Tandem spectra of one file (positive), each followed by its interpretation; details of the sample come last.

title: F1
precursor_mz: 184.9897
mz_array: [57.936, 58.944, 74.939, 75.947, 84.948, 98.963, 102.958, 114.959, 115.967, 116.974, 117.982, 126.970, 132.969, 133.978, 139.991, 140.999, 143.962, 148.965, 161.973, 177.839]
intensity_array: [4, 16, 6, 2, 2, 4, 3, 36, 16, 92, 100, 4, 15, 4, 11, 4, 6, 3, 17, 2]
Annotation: Likely inorganic or metal-containing ion. RT = 6.8 min

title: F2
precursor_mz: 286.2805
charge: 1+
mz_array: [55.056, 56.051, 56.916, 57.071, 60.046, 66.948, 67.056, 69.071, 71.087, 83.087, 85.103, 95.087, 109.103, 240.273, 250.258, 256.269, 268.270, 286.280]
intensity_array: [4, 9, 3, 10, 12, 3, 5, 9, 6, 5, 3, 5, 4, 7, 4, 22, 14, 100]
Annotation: Mass differences fit H2O to 268.270, CH2O to 256.269, 2 H2O to 250.258. RT = 6.8 min

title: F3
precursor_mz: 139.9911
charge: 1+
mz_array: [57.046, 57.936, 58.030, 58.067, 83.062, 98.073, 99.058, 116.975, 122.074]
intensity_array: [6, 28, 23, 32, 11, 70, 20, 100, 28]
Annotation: Likely inorganic or metal-containing ion. This scan alone may not settle the call. RT = 6.8 min

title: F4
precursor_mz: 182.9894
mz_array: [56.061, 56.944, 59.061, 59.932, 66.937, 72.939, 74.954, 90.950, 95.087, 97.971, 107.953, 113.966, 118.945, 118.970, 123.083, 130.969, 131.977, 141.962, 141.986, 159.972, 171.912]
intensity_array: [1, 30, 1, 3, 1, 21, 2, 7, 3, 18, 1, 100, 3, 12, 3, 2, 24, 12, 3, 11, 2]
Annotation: Likely inorganic or metal-containing ion. RT = 6.9 min

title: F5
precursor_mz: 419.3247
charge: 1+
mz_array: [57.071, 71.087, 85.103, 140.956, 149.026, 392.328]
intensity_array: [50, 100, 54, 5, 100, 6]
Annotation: Ion formula C23H44N2NaO3+; adduct and structure open. This ion alone may not settle the call. Much of the strong signal is not assigned to this ion. RT = 6.9 min

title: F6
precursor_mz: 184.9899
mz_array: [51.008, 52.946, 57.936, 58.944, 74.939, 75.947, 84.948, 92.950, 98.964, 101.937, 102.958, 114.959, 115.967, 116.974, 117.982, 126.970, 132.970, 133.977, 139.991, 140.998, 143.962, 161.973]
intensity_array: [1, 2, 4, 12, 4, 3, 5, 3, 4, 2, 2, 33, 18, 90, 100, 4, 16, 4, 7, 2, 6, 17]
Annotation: Likely inorganic or metal-containing ion. RT = 6.9 min

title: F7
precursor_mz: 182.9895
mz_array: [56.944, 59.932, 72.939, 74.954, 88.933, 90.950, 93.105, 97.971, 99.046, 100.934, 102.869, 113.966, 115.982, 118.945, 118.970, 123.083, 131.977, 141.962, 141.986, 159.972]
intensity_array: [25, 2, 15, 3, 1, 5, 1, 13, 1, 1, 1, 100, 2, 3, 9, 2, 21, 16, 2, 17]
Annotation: Likely inorganic or metal-containing ion. RT = 6.9 min

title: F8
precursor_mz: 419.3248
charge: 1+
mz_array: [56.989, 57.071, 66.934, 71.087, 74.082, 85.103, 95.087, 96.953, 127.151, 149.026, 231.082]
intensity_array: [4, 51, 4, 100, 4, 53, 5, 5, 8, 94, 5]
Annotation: Ion formula probably C25H43N2O3+. This scan alone may not settle the call. Much of the strong signal is not assigned to this ion. RT = 6.9 min

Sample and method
Organism or sample type: Mus musculus
Mass spectrometer: Q Exactive
Project: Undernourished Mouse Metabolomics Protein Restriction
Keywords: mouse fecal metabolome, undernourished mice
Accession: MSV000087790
